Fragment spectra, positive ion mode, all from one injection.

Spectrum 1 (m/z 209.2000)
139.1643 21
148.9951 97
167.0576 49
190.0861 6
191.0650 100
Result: The ion is C13H25N2+. This scan alone may not settle the call. Some main peaks are unassigned, so the spectrum may be mixed. Observed at 28.6 min.

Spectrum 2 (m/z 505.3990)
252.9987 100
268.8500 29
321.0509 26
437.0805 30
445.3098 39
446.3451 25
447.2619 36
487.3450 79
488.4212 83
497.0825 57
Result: Tentative composition C30H53N2O4+. This scan alone may not settle the call. Some main peaks are unassigned, so the spectrum may be mixed. Observed at 28.4 min.

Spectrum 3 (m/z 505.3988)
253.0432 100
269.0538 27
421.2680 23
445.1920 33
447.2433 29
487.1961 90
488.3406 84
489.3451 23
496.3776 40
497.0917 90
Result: Tentative composition C30H53N2O4+. This scan alone may not settle the call. Observed at 28.7 min.

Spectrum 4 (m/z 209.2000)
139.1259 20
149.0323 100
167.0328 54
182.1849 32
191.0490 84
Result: The ion is C13H25N2+. This scan alone may not settle the call. Some main peaks are unassigned, so the spectrum may be mixed. Observed at 28.3 min.

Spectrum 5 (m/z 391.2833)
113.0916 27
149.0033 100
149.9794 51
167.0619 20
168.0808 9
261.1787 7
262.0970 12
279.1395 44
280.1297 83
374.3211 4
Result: Tentative composition C24H39O4+. This scan alone may not settle the call. Some main peaks are unassigned, so the spectrum may be mixed. Observed at 28.0 min.

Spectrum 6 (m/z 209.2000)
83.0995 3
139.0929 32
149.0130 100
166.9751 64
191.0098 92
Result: The ion is C13H25N2+. This scan alone may not settle the call. Some main peaks are unassigned, so the spectrum may be mixed. Observed at 27.3 min.

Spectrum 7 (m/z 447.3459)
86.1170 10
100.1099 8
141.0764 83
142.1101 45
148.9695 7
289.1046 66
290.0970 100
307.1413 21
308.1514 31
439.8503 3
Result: Tentative composition C28H47O4+. This scan alone may not settle the call. Some main peaks are unassigned, so the spectrum may be mixed. Observed at 28.6 min.

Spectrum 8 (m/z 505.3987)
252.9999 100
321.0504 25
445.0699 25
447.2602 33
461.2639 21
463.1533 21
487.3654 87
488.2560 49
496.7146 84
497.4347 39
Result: Tentative composition C30H53N2O4+. This scan alone may not settle the call. Observed at 28.1 min.

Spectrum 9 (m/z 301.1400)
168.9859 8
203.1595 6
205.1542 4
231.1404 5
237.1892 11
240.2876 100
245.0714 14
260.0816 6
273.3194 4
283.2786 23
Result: Tentative composition C16H22NaO4+. This scan alone may not settle the call. Observed at 27.8 min.

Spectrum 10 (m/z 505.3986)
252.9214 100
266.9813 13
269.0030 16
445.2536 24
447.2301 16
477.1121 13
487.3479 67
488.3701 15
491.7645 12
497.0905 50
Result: Tentative composition C30H53N2O4+. This scan alone may not settle the call. Some main peaks are unassigned, so the spectrum may be mixed. Observed at 27.8 min.

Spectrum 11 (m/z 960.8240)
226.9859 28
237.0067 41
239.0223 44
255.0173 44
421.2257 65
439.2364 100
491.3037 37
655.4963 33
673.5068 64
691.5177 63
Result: No confident match or formula. Observed at 27.9 min.

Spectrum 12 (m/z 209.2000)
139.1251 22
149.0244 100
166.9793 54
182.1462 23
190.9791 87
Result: The ion is C13H25N2+. This scan alone may not settle the call. Some main peaks are unassigned, so the spectrum may be mixed. Observed at 27.8 min.

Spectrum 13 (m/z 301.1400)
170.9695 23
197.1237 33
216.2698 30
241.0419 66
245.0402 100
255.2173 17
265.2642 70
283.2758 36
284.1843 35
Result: Tentative composition C16H22NaO4+. This scan alone may not settle the call. Observed at 27.5 min.

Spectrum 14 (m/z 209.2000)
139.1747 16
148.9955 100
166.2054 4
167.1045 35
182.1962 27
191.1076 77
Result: The ion is C13H25N2+. This scan alone may not settle the call. Some main peaks are unassigned, so the spectrum may be mixed. Observed at 28.1 min.

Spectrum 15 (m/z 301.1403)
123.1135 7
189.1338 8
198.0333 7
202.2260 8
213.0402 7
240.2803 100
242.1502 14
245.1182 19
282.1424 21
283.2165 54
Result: Tentative composition C16H22NaO4+. This scan alone may not settle the call. Observed at 28.8 min.

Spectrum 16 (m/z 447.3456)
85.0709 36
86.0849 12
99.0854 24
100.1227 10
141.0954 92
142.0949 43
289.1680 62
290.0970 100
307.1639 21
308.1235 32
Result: Tentative composition C28H47O4+. This scan alone may not settle the call. Some main peaks are unassigned, so the spectrum may be mixed. Observed at 27.6 min.

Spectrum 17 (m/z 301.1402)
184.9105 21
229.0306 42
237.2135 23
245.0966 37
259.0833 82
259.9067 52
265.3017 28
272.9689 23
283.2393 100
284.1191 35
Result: The ion is C16H22NaO4+. Another ion of the same compound would help confirm this. Observed at 28.3 min.

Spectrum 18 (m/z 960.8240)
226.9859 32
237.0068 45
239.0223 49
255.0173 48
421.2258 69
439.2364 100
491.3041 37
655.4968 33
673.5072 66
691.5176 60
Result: Unassigned. Observed at 28.0 min.

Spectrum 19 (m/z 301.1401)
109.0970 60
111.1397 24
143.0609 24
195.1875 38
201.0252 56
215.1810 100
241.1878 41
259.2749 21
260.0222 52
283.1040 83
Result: Tentative composition C16H22NaO4+. This scan alone may not settle the call. Observed at 28.6 min.

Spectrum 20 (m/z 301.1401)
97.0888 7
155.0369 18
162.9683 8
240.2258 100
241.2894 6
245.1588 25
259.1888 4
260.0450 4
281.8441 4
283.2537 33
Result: The ion is C16H22NaO4+. Another ion of the same compound would help confirm this. Observed at 28.0 min.

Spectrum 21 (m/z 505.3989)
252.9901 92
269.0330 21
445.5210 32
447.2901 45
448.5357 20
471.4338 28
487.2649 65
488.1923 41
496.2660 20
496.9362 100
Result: Tentative composition C30H53N2O4+. This scan alone may not settle the call. Some main peaks are unassigned, so the spectrum may be mixed. Observed at 28.6 min.

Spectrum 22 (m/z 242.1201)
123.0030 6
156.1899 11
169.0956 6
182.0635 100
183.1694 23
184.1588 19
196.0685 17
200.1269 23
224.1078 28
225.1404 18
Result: Ranked ion formulas (unconfirmed): C12H20NO2S+, score 0.08. Observed at 28.3 min.

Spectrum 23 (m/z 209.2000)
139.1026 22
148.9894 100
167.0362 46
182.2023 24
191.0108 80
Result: The ion is C13H25N2+. This scan alone may not settle the call. Some main peaks are unassigned, so the spectrum may be mixed. Observed at 27.4 min.

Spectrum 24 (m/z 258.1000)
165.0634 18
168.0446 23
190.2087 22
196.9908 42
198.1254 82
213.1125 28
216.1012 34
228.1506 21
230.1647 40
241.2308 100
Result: No annotation. Observed at 28.8 min.

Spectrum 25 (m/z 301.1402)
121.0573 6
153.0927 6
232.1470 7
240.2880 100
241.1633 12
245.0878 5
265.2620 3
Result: The ion is C16H22NaO4+. Another ion of the same compound would help confirm this. Observed at 28.5 min.

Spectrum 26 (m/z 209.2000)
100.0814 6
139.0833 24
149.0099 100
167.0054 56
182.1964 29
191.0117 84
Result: The ion is C13H25N2+. This scan alone may not settle the call. Some main peaks are unassigned, so the spectrum may be mixed. Observed at 28.8 min.

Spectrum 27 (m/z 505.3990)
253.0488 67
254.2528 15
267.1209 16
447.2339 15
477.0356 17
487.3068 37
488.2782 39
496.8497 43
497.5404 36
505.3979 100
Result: Tentative composition C30H53N2O4+. This scan alone may not settle the call. Observed at 28.3 min.

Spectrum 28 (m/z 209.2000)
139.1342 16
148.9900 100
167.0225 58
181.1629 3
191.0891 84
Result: The ion is C13H25N2+. This scan alone may not settle the call. Some main peaks are unassigned, so the spectrum may be mixed. Observed at 27.6 min.

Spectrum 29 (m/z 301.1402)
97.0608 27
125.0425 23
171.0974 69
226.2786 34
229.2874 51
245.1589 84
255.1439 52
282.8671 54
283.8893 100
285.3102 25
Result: Tentative composition C16H22NaO4+. This scan alone may not settle the call. Observed at 27.7 min.

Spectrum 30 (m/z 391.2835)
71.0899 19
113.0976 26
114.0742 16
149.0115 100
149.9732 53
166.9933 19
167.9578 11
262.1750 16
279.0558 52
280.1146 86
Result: Tentative composition C24H39O4+. This scan alone may not settle the call. Some main peaks are unassigned, so the spectrum may be mixed. Observed at 28.7 min.

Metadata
Acquired on: LTQ Velos ETD
Run type: blank
Method: lipidomics LC-MS/MS positive mode
Dataset: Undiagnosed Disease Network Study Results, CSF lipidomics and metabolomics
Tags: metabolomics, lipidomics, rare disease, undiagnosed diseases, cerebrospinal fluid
